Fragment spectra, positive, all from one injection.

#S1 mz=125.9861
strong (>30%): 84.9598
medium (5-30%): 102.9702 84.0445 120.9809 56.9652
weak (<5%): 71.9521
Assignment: Reads as calcium adduct ion (CaC3H4NO2+). Elutes at 185 s.

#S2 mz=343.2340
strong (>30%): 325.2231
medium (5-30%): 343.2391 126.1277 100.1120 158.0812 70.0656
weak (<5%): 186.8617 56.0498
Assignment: Tentative composition C16H31N4O4+. A better scan would help confirm this. Elutes at 185 s.
Peak formulas, by exact mass: 70.0656 = C4H8N+; 100.1120 = C6H14N+; 126.1277 = C8H16N+; 158.0812 = C7H12NO3+; 325.2231 = C16H29N4O3+ loss of H2O

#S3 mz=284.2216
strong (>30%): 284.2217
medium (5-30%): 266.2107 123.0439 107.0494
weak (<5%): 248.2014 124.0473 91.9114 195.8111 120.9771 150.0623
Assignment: Tentative composition C16H30NO3+. Elutes at 186 s.
Structure candidates for C16H29NO3 [M+H]+, most likely first: CCCCC(C)C(O)C1CC(C)(O)C2CCCN2C1=O, p=14%; other, p=86%
Peak formulas, by exact mass: 107.0494 = C7H7O+; 123.0439 = C7H7O2+; 248.2014 = C16H26NO+ loss of 2 H2O; 266.2107 = C16H28NO2+ loss of H2O; 284.2217 = precursor

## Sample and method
Organism or sample type: Mus musculus
Instrument: Q Exactive
This injection: material: feces; time: day 48; latitude and longitude as deposited: 40.10 N, 107.25 W; strain: C57BL/6N; social defeat: SHC; treatment: heat-killed Mycobacterium vaccae immunization (vs vehicle); method: C18 reverse phase, positive mode, Q Exactive; setting: chronic disruption of rhythms
Dataset: ONR Primary - Stool
Repository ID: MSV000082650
